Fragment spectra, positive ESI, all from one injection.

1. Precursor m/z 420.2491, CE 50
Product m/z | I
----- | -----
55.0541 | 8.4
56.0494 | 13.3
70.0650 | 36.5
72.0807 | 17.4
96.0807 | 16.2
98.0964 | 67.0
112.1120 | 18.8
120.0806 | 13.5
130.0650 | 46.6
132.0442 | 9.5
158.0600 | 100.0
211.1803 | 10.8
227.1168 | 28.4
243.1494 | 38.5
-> Ranked ion formulas (unconfirmed): C22H34N3O5+ 0.56. The first would be C22H33N3O5 as [M+H]+. Assuming C22H34N3O5+: main product ions: 243.1494 C15H19N2O+, 227.1168 C14H15N2O+, 211.1803 C12H23N2O+, 158.0600 C10H8NO+, 132.0442 C8H6NO+, 130.0650 C9H8N+, 120.0806 C8H10N+, 112.1120 C7H14N+, 98.0964 C6H12N+, 96.0807 C6H10N+, 72.0807 C4H10N+, 70.0650 C4H8N+, 56.0494 C3H6N+, 55.0541 C4H7+. The spectrum may be mixed. RT = 1.7 min

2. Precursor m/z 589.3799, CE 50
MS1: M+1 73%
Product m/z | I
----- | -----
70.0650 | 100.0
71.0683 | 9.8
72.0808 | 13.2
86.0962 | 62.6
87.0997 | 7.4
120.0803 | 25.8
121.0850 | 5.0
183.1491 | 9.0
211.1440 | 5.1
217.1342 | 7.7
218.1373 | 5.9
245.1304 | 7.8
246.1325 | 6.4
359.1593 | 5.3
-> Fragments with one fitting formula: 120.0803 C8H10N+, 86.0962 C5H12N+, 72.0808 C4H10N+, 70.0650 C4H8N+. Commonly read as 120.0803 (phenylalanine immonium), 86.0962 (leucine or isoleucine immonium), 70.0650 (proline immonium), though other structures fit. RT = 1.7 min

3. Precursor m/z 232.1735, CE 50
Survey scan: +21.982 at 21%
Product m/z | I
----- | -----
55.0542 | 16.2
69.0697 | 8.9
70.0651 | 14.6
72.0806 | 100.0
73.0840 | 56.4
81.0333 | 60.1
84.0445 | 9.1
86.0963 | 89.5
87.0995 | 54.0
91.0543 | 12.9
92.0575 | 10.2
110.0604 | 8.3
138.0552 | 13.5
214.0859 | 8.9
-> Tentatively ValylIsoleucine, CCC(C)C(NC(=O)C(N)C(C)C)C(=O)O or a related isomer (C11H22N2O3, [M+H]+). Class: Carboxylic acids and derivatives. What was isolated is the M+1 isotope of that ion. RT = 1.7 min

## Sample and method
Sample origin: Escherichia coli
Mass spectrometer: Thermo Orbitrap Exploris 240
Run details: material: culture supernatant; time: 0 h; dose: 4x MIC; strain: clinical isolate
Title: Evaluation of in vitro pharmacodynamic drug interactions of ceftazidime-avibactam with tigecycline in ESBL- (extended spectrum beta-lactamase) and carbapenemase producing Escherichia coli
